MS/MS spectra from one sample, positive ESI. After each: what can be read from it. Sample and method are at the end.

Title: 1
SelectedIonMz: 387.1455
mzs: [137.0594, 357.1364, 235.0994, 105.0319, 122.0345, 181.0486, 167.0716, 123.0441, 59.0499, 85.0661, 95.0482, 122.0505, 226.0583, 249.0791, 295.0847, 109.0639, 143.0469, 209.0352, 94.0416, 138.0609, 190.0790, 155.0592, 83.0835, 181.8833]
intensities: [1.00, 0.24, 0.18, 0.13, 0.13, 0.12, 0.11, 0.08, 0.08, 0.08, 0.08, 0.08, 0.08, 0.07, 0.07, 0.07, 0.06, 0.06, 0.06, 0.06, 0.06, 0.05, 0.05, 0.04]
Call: Mass differences fit CH2O to 357.1364. Fragments with one fitting formula: 123.0441 C7H7O2+. No confident formula. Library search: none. Elutes at 6.5 min.

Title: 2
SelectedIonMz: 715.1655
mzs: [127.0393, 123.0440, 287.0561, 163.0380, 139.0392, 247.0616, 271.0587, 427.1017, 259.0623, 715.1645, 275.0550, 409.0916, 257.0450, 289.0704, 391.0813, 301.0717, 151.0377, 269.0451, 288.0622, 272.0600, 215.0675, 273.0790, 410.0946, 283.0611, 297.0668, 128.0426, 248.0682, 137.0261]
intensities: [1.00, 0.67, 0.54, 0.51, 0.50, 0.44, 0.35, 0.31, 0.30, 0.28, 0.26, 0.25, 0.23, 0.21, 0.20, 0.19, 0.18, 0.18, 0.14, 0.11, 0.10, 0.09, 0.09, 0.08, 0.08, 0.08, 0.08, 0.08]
assignment: ["C6H7O3+", "C7H7O2+", null, "C9H7O3+", "C7H7O3+", null, "C15H11O5+", "C22H19O9+", null, "C37H31O15+ (precursor)", "C14H11O6+", "C22H17O8+", "C14H9O5+", "C15H13O6+", "C22H15O7+", null, "C8H7O3+", null, null, null, null, null, null, null, null, null, null, null]
Call: Tentative composition C37H31O15+. Confidence 0.63. Elutes at 6.5 min.

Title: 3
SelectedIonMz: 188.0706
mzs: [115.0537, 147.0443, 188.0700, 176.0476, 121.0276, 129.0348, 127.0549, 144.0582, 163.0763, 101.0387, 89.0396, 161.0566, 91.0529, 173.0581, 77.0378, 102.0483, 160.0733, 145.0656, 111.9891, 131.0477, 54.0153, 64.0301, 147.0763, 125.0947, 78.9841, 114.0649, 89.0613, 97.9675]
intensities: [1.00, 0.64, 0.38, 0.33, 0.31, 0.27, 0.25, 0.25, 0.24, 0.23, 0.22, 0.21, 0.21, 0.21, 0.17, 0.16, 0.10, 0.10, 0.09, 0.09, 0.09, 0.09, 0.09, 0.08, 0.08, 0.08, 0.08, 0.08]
assignment: ["C9H7+ loss of C2H3NO2", "C9H7O2+ loss of C2H3N", "C11H10NO2+ (precursor)", null, "C7H5O2+ loss of C4H5N", null, null, null, null, "C8H5+ loss of C3H5NO2", null, null, null, null, "C6H5+", null, null, null, null, "C9H7O+ loss of C2H3NO", null, null, null, null, null, null, null, null]
Call: Composition C11H10NO2+; not identified further. This scan alone may not settle the call. Confidence 0.96. Elutes at 6.4 min.

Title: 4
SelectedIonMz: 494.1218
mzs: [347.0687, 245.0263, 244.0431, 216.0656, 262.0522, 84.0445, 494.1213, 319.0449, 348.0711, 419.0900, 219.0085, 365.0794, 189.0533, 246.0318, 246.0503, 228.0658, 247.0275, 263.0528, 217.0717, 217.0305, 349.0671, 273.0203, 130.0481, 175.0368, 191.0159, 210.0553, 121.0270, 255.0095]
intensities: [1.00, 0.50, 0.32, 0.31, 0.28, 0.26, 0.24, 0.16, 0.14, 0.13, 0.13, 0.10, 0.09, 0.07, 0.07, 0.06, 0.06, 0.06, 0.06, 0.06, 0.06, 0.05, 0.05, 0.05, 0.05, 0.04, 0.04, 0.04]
assignment: ["C16H15N2O5S+", "C13H9O3S+", null, "C12H10NO3+", "C13H12NO3S+", "C4H6NO+", "C21H24N3O9S+ (precursor)", "C15H11O8+", null, "C19H19N2O7S+ loss of C2H5NO2", "C9H5N3O2S+•", "C16H17N2O6S+", "C11H9O3+", null, null, null, null, null, null, null, null, "C14H9O4S+", null, null, "C10H7O2S+", null, null, null]
Call: Ion C21H24N3O9S+, likely [M+H]+ of C21H23N3O9S; structure open. Likely class: Carboxylic acids and derivatives. Confidence 0.80. Elutes at 6.4 min.
Candidates for C21H23N3O9S [M+H]+, with the chance of each: 50% CC1=C(SCC(NC(=O)CCC(N)C(=O)O)C(=O)NCC(=O)O)C(=O)c2c(O)cccc2C1=O; 50% other

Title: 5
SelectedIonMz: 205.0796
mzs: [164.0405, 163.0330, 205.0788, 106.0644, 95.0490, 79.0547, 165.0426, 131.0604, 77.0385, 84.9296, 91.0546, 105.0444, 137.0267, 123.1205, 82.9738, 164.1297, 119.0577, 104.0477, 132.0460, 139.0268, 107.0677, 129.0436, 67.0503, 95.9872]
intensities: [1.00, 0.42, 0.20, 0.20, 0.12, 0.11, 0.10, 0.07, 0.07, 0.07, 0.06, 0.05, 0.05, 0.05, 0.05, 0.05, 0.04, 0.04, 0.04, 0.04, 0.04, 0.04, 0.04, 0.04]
assignment: ["C8H8N2S+•", null, "C11H13N2S+ (precursor)", "C7H8N+ loss of C4H5NS", null, "C6H7+", null, "C8H7N2+ loss of C3H6S", "C6H5+", null, "C7H7+", "C6H5N2+", null, null, null, null, null, null, null, null, null, null, null, null]
Call: Ion C11H13N2S+, likely [M+H]+ of C11H12N2S; structure open. This scan alone may not settle the call. Confidence 0.89. Elutes at 6.5 min.
Candidates for C11H12N2S [M+H]+, with the chance of each: 17% 6-methyl-2-prop-2-enylsulfanyl-1H-benzimidazole, C=CCSc1nc2ccc(C)cc2[nH]1; 83% other

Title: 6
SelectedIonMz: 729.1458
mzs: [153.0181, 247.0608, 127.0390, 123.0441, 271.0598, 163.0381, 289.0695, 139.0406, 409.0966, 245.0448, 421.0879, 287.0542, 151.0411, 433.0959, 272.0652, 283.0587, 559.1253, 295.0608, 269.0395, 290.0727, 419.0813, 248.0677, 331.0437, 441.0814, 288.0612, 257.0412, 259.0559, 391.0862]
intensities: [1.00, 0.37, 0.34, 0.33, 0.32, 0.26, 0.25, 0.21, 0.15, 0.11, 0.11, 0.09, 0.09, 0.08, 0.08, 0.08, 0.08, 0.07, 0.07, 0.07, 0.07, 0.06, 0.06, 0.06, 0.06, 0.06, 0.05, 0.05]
assignment: ["C7H5O4+", null, "C6H7O3+", "C7H7O2+", "C15H11O5+", "C9H7O3+", "C15H13O6+", null, null, "C13H9O5+", "C23H17O8+", "C15H11O6+", null, null, null, "C16H11O5+", null, "C17H11O5+", null, null, null, null, "C16H11O8+", "C22H17O10+", null, null, null, null]
Call: Ion C37H29O16+, likely [M+H]+ of C37H28O16; structure open. Confidence 0.78. Elutes at 6.5 min.

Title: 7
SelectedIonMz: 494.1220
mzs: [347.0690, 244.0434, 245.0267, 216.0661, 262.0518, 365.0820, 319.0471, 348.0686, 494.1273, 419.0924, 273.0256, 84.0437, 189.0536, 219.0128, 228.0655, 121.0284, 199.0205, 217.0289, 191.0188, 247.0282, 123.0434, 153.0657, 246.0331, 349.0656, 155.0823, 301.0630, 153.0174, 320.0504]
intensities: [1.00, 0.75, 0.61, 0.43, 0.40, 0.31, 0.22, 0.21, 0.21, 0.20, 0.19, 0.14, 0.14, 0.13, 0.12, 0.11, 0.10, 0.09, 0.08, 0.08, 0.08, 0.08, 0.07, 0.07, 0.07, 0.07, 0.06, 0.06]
assignment: ["C16H15N2O5S+", "C9H10NO7+", "C13H9O3S+", null, "C13H12NO3S+", null, "C12H15O8S+", null, null, "C18H17N3O9+•", "C7H13O9S+", "C4H6NO+", "C11H9O3+", "C7H7O8+", null, "C7H5O2+", "C12H7OS+", null, "C6H7O7+", null, "C7H7O2+", "C7H9N2O2+", null, "C15H13N2O8+", null, "C15H13N2O3S+", "C7H5O4+", null]
Call: Ion C21H24N3O9S+, likely [M+H]+ of C21H23N3O9S; structure open. Likely class: Carboxylic acids and derivatives. Confidence 0.79. Elutes at 6.4 min.
Candidates for C21H23N3O9S [M+H]+, with the chance of each: 50% CC1=C(SCC(NC(=O)CCC(N)C(=O)O)C(=O)NCC(=O)O)C(=O)c2c(O)cccc2C1=O; 50% other

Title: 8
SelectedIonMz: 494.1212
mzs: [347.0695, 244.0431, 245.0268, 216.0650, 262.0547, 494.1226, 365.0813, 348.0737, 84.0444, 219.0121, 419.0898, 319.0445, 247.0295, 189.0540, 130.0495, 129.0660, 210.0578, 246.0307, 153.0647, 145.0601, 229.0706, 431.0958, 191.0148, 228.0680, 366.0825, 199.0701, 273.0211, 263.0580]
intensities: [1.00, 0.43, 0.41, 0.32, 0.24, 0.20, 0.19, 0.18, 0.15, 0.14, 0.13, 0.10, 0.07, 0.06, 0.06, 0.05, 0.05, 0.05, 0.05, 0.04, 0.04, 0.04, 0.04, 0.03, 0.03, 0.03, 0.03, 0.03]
assignment: ["C16H15N2O5S+", null, "C13H9O3S+", null, "C9H12NO8+", "C21H24N3O9S+ (precursor)", "C19H15N3O3S+•", null, "C4H6NO+", "C7H7O8+", "C19H19N2O7S+ loss of C2H5NO2", "C15H11O8+", null, "C11H9O3+", "C5H8NO3+", "C5H9N2O2+", "C10H12NO2S+", null, "C7H9N2O2+", "C5H9N2O3+", "C10H13O6+", null, null, null, null, null, null, null]
Call: [M+H]+ of C21H23N3O9S; a weak lead is CC1=C(SCC(NC(=O)CCC(N)C(=O)O)C(=O)NCC(=O)O)C(=O)c2c(O)cccc2C1=O or something close to it. Likely class: Carboxylic acids and derivatives. Confidence 0.50. Elutes at 6.5 min.
Candidates for C21H23N3O9S [M+H]+, with the chance of each: 50% CC1=C(SCC(NC(=O)CCC(N)C(=O)O)C(=O)NCC(=O)O)C(=O)c2c(O)cccc2C1=O; 50% other

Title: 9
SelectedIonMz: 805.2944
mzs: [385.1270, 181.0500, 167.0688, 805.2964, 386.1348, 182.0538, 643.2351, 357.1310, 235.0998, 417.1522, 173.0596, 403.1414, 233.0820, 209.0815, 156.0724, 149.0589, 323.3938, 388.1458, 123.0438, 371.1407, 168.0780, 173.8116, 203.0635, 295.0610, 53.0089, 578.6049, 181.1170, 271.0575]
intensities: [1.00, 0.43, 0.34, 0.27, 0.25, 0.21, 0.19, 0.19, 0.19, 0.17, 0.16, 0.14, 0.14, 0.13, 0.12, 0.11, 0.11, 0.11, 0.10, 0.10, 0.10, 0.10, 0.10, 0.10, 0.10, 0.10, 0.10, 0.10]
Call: Fragments with one fitting formula: 123.0438 C7H7O2+. No confident formula. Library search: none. Elutes at 6.4 min.

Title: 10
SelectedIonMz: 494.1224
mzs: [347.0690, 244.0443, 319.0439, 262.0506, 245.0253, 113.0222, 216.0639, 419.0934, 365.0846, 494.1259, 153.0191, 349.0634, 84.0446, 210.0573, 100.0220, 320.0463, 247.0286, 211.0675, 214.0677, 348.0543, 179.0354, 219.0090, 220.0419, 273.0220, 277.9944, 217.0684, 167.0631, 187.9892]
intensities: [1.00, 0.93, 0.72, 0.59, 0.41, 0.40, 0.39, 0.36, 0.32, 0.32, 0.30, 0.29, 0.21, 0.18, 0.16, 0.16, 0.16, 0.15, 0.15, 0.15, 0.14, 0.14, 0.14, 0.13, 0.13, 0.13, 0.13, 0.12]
assignment: ["C16H15N2O5S+", "C9H10NO7+", "C15H11O8+", null, "C13H9O3S+", "C5H5O3+", null, "C18H17N3O9+•", "C17H17O9+", "C21H24N3O9S+ (precursor)", null, "C19H13N2O3S+", "C4H6NO+", "C10H12NO2S+", "C4H6NS+", null, null, null, "C13H12NS+", "C16H14NO6S+", null, null, "C11H10NO2S+", null, "C8H8NO8S+", null, "C8H11N2S+", null]
Call: Ion C21H24N3O9S+, likely [M+H]+ of C21H23N3O9S; structure open. Likely class: Carboxylic acids and derivatives. Confidence 0.75. Elutes at 6.4 min.
Candidates for C21H23N3O9S [M+H]+, with the chance of each: 50% CC1=C(SCC(NC(=O)CCC(N)C(=O)O)C(=O)NCC(=O)O)C(=O)c2c(O)cccc2C1=O; 50% other

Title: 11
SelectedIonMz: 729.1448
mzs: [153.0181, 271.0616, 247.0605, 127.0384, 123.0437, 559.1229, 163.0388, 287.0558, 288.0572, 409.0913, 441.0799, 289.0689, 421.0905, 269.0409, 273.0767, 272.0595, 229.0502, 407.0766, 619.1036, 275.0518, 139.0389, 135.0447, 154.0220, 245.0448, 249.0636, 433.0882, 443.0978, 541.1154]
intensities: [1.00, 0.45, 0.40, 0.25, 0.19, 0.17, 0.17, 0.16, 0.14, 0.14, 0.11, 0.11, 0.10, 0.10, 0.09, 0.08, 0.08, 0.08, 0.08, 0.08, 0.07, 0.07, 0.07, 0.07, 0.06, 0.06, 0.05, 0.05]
assignment: ["C7H5O4+", null, "C13H11O5+", "C6H7O3+", "C7H7O2+", "C30H23O11+", "C9H7O3+", null, null, "C22H17O8+", "C22H17O10+", "C15H13O6+", "C23H17O8+", null, null, null, null, "C22H15O8+", "C31H23O14+", null, "C7H7O3+", null, null, "C13H9O5+", null, "C24H17O8+", "C22H19O10+", null]
Call: Ion C37H29O16+, likely [M+H]+ of C37H28O16; structure open. Confidence 0.78. Elutes at 6.5 min.

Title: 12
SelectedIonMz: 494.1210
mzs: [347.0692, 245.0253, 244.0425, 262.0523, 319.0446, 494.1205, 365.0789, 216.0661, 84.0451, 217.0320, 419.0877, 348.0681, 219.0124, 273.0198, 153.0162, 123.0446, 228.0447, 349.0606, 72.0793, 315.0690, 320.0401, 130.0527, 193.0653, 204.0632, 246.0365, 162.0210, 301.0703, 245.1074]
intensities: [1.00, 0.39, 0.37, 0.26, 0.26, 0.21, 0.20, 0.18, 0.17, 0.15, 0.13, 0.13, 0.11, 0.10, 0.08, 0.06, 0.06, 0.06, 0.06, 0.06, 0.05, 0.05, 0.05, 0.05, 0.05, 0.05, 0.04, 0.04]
assignment: ["C16H15N2O5S+", "C13H9O3S+", "C13H10NO2S+", "C13H12NO3S+", "C15H11O8+", "C21H24N3O9S+ (precursor)", "C16H17N2O6S+", null, "C4H6NO+", null, "C19H19N2O7S+ loss of C2H5NO2", "C20H14NO3S+", "C7H7O8+", "C14H9O4S+", null, "C7H7O2+", null, null, null, null, "C14H10NO8+", null, null, null, null, "C5H8NO3S+", null, "C17H13N2+"]
Call: Ion C21H24N3O9S+, likely [M+H]+ of C21H23N3O9S; structure open. Likely class: Carboxylic acids and derivatives. Confidence 0.77. Elutes at 6.4 min.
Candidates for C21H23N3O9S [M+H]+, with the chance of each: 50% CC1=C(SCC(NC(=O)CCC(N)C(=O)O)C(=O)NCC(=O)O)C(=O)c2c(O)cccc2C1=O; 50% other

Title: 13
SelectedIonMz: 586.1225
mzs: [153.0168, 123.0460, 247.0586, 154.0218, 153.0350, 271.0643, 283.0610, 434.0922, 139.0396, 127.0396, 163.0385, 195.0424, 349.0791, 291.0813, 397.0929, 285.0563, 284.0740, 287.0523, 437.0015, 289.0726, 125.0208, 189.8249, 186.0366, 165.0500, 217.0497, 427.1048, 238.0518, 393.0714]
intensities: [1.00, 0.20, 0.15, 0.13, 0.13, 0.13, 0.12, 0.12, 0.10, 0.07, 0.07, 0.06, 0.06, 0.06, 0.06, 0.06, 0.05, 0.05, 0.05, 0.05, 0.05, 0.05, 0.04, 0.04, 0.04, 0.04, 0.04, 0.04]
assignment: ["C7H5O4+", null, "C13H11O5+", null, null, "C8H15O10+", "C13H15O5S+", "C16H20NO13+", null, null, "C9H7O3+", "C13H7O2+", "C10H21O11S+", "C19H15OS+", "C18H21O8S+", "C16H13O3S+", null, "C19H11OS+", "C14H13O14S+", "C12H17O6S+", null, null, "C11H8NS+", null, "C12H9O4+", null, "C11H12NO3S+", null]
Call: Tentative composition C24H28NO14S+. This scan alone may not settle the call. Confidence 0.78. Elutes at 6.5 min.

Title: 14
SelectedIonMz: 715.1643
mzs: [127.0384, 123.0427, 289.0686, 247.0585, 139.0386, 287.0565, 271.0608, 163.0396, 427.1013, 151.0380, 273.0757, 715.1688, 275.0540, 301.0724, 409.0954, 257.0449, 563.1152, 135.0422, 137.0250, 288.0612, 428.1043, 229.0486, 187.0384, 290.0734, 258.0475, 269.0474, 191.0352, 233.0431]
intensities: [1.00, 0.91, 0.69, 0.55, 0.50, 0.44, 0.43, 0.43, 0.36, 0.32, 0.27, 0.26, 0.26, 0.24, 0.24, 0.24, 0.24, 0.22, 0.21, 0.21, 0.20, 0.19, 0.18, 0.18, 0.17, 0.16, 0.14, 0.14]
assignment: ["C6H7O3+", "C7H7O2+", "C15H13O6+", "C13H11O5+", "C7H7O3+", null, null, null, "C22H19O9+", "C8H7O3+", "C15H13O5+", "C37H31O15+ (precursor)", "C14H11O6+", null, null, "C14H9O5+", "C29H23O12+", null, null, null, "C29H16O4+•", "C13H9O4+", "C11H7O3+", null, null, null, null, "C12H9O5+"]
Call: Tentative composition C37H31O15+. Confidence 0.63. Elutes at 6.5 min.

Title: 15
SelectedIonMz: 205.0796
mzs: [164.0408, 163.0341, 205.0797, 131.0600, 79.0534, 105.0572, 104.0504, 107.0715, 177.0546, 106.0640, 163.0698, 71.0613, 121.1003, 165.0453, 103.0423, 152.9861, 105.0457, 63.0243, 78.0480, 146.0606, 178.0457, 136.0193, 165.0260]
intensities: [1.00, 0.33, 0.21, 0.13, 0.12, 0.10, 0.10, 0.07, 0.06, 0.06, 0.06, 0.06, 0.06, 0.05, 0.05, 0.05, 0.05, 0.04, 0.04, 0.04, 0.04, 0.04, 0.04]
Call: Composition C11H13N2S+; not identified further. This scan alone may not settle the call. Elutes at 6.5 min.

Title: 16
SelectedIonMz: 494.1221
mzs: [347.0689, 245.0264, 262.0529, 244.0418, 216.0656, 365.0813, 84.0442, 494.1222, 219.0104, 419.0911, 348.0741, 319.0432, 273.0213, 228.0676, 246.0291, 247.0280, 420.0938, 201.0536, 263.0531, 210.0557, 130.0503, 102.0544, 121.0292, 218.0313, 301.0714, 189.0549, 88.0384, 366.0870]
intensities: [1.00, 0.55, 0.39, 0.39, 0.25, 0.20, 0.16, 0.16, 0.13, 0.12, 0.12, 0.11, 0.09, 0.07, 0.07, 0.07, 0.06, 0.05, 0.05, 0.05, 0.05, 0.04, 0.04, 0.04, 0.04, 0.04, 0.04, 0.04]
assignment: ["C16H15N2O5S+", "C13H9O3S+", "C13H12NO3S+", "C13H10NO2S+", "C12H10NO3+", "C19H15N3O3S+•", "C4H6NO+", "C21H24N3O9S+ (precursor)", "C11H7O3S+", "C19H19N2O7S+ loss of C2H5NO2", null, "C15H11O8+", "C14H9O4S+", "C10H14NO3S+", null, null, null, null, null, null, "C5H8NO3+", "C4H8NO2+", null, null, null, "C11H9O3+", null, null]
Call: Ion C21H24N3O9S+, likely [M+H]+ of C21H23N3O9S; structure open. Likely class: Carboxylic acids and derivatives. Confidence 0.80. Elutes at 6.4 min.
Candidates for C21H23N3O9S [M+H]+, with the chance of each: 50% CC1=C(SCC(NC(=O)CCC(N)C(=O)O)C(=O)NCC(=O)O)C(=O)c2c(O)cccc2C1=O; 50% other

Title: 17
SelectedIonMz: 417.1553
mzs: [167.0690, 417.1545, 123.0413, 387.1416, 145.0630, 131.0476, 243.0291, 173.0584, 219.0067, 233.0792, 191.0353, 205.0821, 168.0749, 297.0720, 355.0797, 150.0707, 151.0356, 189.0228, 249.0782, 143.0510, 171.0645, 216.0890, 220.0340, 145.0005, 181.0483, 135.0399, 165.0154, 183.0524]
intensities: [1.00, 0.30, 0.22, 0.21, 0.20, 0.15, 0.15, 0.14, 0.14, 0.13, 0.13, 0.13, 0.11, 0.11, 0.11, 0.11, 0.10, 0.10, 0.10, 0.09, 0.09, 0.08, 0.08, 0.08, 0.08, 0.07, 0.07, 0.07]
assignment: ["C9H11O3+", "C22H25O8+ (precursor)", null, "C21H23O7+ loss of CH2O", null, null, "C13H7O5+", "C11H9O2+", null, "C13H13O4+", null, null, null, null, "C19H15O7+ loss of C3H10O", null, null, null, null, null, "C8H11O4+", null, null, null, "C9H9O4+", null, null, null]
Call: Composition C22H25O8+; not identified further. This scan alone may not settle the call. Confidence 0.94. Elutes at 6.4 min.
Candidates for C22H26O9 [M+H-H2O]+, with the chance of each: 27% Ciwujiatone, COc1cc(C(=O)C2COC(c3cc(OC)c(O)c(OC)c3)C2CO)cc(OC)c1O; 73% other

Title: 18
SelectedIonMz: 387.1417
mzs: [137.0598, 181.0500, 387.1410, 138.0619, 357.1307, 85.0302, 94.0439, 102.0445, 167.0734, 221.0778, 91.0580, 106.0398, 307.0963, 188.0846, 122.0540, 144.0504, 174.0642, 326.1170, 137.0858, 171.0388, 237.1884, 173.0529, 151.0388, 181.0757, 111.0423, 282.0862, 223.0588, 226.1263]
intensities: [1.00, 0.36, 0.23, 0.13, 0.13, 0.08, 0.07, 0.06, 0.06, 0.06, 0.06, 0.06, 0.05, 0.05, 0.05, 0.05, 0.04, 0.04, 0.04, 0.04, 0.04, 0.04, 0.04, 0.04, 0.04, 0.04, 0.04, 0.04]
assignment: ["C8H9O2+", null, "C21H23O7+ (precursor)", null, "C20H21O6+ loss of CH2O", null, null, null, null, null, null, null, "C19H15O4+ loss of C2H8O3", null, null, null, null, null, null, null, null, null, "C8H7O3+", null, null, null, null, null]
Call: Ion C21H23O7+, likely [M+H]+ of C21H22O7; structure open. This scan alone may not settle the call. Confidence 0.76. Elutes at 6.5 min.

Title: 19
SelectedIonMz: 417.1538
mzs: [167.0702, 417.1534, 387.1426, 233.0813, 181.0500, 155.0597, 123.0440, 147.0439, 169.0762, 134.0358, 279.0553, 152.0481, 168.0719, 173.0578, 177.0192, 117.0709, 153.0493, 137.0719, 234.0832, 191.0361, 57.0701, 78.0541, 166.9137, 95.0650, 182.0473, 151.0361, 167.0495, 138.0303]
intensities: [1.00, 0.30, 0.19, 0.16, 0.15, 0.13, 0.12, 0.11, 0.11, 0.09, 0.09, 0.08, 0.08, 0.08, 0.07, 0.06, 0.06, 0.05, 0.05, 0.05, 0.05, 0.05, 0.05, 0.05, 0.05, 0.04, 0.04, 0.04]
assignment: ["C9H11O3+", "C22H25O8+ (precursor)", "C21H23O7+ loss of CH2O", "C13H13O4+", null, null, "C7H7O2+", "C9H7O2+", null, null, null, null, null, null, null, null, null, null, null, null, "C4H9+", null, null, null, null, null, "C12H7O+", null]
Call: Composition C22H25O8+; not identified further. This scan alone may not settle the call. Confidence 0.97. Elutes at 6.4 min.
Candidates for C22H26O9 [M+H-H2O]+, with the chance of each: 30% Ciwujiatone, COc1cc(C(=O)C2COC(c3cc(OC)c(O)c(OC)c3)C2CO)cc(OC)c1O; 70% other

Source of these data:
Source: Nepenthes x ventrata
Mass spectrometer: Bruker Daltonics maXis series
Method: concentrated injection, positive mode
Material: leaf blade
Time: 72 h
Treatment: untreated (no prey)
Extract: polar (methanol buffer)
Title: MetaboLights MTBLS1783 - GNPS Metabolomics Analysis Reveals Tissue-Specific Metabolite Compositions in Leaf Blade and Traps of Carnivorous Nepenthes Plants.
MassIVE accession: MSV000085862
